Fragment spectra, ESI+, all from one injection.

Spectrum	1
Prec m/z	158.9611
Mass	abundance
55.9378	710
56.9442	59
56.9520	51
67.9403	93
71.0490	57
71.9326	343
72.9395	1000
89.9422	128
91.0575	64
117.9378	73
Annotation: Likely inorganic or metal-containing ion. Observed at 377 s.

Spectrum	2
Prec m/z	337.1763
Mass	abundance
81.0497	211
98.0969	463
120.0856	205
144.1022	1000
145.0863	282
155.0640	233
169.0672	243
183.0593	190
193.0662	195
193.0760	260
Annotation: Low-mass fragments fit 145.0863 C7H13O3+, 144.1022 C7H14NO2+, 98.0969 C6H12N+. No confident formula. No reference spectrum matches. Observed at 395 s.

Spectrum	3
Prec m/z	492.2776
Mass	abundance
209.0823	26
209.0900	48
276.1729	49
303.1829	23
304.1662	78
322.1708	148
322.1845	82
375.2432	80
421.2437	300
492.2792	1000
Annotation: Likely formula C22H39N5O6 ([M+Na]+, ion C22H39N5NaO6+). Observed at 380 s.
Peaks: 209.0900 C8H14N2NaO3+; 276.1729 C17H24O3+•; 322.1708 C9H25N5NaO6+; 322.1845 C13H25N5NaO3+; 492.2792 precursor

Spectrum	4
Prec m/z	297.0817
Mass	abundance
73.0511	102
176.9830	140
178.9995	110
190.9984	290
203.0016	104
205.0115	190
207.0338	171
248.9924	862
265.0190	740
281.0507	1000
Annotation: Likely siloxane background ion. Observed at 392 s.

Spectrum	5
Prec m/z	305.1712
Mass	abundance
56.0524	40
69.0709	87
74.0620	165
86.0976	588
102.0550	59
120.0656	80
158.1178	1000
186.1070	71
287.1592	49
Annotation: Likely formula C13H24N2O6 ([M+H]+, ion C13H25N2O6+). Class: Carboxylic acids and derivatives. Observed at 380 s.
Peaks: 69.0709 C5H9+; 86.0976 C5H12N+; 102.0550 C4H8NO2+; 120.0656 C4H10NO3+; 158.1178 C8H16NO2+; 287.1592 C13H23N2O5+

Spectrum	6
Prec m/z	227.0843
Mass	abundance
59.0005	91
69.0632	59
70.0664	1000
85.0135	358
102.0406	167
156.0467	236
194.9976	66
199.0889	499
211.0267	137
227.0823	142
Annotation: Best ion formula, uncertain: C10H15N2O2S+. This spectrum alone may not be enough to confirm it. Observed at 397 s.

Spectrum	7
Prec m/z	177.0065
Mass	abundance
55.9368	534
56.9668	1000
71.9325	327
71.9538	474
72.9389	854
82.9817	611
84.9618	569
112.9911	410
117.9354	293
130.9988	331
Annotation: Likely inorganic or metal-containing ion. Observed at 386 s.

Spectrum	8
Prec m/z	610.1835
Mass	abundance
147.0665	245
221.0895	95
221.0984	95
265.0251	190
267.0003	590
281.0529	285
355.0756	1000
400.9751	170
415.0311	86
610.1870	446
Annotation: Likely siloxane background ion. Observed at 377 s.

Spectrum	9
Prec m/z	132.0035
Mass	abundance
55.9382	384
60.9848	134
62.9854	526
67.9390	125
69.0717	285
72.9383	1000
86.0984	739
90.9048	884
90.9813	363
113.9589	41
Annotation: Likely inorganic or metal-containing ion. Observed at 383 s.

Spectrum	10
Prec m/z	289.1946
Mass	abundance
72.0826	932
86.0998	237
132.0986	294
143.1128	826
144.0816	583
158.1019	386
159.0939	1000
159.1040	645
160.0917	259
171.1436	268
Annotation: Composition C13H26N3O4+; not identified further. What was isolated is the M+1 isotope of that ion. Observed at 401 s.

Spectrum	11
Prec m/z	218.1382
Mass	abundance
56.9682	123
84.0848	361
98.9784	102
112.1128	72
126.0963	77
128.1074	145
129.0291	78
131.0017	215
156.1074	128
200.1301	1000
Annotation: Composition C10H20NO4+; not identified further. Observed at 377 s.

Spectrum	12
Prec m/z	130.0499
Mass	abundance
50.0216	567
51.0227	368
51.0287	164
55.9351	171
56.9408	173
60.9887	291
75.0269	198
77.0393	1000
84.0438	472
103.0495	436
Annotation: Composition C5H8NO3+; not identified further. Some main peaks are unassigned, so the spectrum may be mixed. Observed at 388 s.

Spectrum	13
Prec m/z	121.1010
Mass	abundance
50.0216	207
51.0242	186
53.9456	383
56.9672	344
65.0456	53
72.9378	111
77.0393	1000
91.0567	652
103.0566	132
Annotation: Composition C9H13+; not identified further. Possibly formed in the source. Some main peaks are unassigned, so the spectrum may be mixed. Observed at 393 s.

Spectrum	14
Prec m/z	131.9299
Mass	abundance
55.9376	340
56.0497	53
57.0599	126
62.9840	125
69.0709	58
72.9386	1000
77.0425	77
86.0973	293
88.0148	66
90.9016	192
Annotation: Likely inorganic or metal-containing ion. Observed at 390 s.

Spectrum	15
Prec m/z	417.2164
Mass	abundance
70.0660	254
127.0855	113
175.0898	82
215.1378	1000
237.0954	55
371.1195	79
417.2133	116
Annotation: Composition C18H33N4O5S+; not identified further. A better scan would help confirm this. Observed at 392 s.

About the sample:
Source given for the study: vinegar
Instrument: Agilent 5977B,  TripleTOF5600
Sample: material: commercial vinegar
Dataset: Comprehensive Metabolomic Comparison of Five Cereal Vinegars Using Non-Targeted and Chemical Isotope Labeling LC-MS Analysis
Tags: GC-MS, LC-MS
